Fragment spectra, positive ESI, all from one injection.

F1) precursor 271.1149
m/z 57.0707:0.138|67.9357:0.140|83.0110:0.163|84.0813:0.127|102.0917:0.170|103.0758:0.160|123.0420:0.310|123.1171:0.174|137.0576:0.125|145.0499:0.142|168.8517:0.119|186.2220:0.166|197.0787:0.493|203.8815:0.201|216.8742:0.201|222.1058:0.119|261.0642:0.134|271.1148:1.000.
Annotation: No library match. No formula scored well.

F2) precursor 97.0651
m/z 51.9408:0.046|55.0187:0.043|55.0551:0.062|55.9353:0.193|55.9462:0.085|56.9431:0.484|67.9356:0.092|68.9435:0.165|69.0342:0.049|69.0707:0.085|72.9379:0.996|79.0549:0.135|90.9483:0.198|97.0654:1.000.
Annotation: Tentative composition C6H9O+. This spectrum alone may not be enough to confirm it. Much of the strong signal is not assigned to this ion.

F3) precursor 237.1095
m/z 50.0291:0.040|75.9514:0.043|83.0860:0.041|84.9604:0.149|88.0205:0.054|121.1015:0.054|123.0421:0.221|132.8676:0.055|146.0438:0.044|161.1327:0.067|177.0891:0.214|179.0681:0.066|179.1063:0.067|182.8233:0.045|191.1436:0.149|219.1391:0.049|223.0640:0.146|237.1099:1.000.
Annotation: Tentative composition C11H18NaO4+. This spectrum alone may not be enough to confirm it.

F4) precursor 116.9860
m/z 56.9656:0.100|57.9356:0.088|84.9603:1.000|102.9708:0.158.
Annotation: Likely inorganic or metal-containing ion.

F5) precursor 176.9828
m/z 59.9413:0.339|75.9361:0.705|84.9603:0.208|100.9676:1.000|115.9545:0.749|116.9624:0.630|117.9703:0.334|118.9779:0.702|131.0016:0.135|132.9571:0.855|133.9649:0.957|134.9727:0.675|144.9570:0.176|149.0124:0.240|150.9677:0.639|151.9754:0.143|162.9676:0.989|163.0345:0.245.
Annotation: Likely inorganic or metal-containing ion.

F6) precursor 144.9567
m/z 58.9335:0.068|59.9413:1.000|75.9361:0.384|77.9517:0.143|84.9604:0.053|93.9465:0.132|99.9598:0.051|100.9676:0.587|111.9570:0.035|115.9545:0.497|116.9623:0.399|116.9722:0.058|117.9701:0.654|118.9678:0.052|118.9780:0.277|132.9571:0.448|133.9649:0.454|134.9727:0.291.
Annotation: Likely inorganic or metal-containing ion.

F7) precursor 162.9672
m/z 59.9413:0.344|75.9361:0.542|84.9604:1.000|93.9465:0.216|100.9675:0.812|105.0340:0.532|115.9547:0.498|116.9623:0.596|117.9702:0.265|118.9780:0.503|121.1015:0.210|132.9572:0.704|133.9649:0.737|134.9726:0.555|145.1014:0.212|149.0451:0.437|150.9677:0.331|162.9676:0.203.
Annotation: Likely inorganic or metal-containing ion.

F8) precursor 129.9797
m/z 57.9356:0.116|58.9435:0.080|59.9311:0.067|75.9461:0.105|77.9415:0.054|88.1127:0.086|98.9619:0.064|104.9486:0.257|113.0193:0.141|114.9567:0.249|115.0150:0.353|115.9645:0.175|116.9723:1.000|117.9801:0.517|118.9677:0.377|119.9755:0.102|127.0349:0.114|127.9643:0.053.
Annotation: Likely inorganic or metal-containing ion.

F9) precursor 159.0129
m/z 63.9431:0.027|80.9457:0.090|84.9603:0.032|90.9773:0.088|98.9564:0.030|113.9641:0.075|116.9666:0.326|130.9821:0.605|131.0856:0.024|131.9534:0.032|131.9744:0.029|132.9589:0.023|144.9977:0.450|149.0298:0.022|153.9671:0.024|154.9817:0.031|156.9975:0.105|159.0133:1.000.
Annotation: Likely inorganic or metal-containing ion.

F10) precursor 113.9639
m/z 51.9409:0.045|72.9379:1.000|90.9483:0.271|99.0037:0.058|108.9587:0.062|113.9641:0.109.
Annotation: Reads as iron adduct ion (FeC2H4NO+).

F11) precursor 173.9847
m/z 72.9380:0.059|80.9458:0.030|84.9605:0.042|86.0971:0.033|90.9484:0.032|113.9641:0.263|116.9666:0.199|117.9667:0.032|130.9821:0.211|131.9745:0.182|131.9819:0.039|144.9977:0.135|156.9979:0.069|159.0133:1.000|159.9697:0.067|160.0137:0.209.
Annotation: Likely inorganic or metal-containing ion.

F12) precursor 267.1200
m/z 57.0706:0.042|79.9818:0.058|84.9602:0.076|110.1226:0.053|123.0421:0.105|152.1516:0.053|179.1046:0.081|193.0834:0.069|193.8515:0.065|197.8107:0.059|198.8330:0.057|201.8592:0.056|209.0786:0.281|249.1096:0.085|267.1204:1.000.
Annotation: Tentative composition C12H20NaO5+. This spectrum alone may not be enough to confirm it.

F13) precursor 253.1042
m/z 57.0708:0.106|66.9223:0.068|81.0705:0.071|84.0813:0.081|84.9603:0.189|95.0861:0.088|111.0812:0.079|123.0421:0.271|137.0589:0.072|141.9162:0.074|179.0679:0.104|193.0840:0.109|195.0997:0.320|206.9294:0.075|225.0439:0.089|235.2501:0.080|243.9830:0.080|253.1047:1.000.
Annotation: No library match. No formula scored well. Precursor loses C2H4O2 to 193.0840.

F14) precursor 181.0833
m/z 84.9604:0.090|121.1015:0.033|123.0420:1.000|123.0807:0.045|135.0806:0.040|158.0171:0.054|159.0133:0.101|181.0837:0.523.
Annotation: Tentative composition C8H14NaO3+.
Annotated peaks: 123.0420: C5H8NaO2+ (C3H6O lost); 123.0807: C8H11O+ (H3NaO2 lost); 181.0837: C8H14NaO3+ precursor
Ranked candidates for C8H14O3 [M+Na]+: 1-hydroxypropyl 2-methylbut-2-enoate, CC=C(C)C(=O)OC(O)CC: 0.27; 4-hydroxy-4-methylheptane-2,6-dione, CC(=O)CC(C)(O)CC(C)=O: 0.09; 1-hydroxypropyl 3-methylbut-2-enoate, CCC(O)OC(=O)C=C(C)C: 0.07; 6-hydroxy-6-methylheptane-2,4-dione, CC(=O)CC(=O)CC(C)(C)O: 0.06; not listed: 0.51

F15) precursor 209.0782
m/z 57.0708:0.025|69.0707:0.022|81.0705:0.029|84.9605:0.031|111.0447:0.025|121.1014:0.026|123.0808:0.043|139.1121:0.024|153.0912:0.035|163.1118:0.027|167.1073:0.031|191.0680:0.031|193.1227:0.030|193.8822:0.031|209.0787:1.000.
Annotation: Tentative composition C9H14NaO4+.
Annotated peaks: 57.0708: C4H9+ (C5H5NaO4 lost); 69.0707: C5H9+ (C4H5NaO4 lost); 81.0705: C6H9+ (C3H5NaO4 lost); 111.0447: C6H7O2+ (C3H7NaO2 lost); 123.0808: C8H11O+ (CH3NaO3 lost); 191.0680: C9H12NaO3+ (H2O lost); 209.0787: C9H14NaO4+ precursor
Ranked candidates for C9H14O4 [M+Na]+: 1,2-dimethylcyclopentane-1,3-dicarboxylic acid, CC1C(C(=O)O)CCC1(C)C(=O)O: 0.12; not listed: 0.88

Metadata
Instrument: Q Exactive
Preparation in this study: Chemical standards in a 96-well plate analysed by LC-MS/MS on a Q Exactive, positive mode.
Sample: run type: standard; material: chemical standard; method: positive mode, Q Exactive
Dataset: MSMS-Chooser - GNPS00004
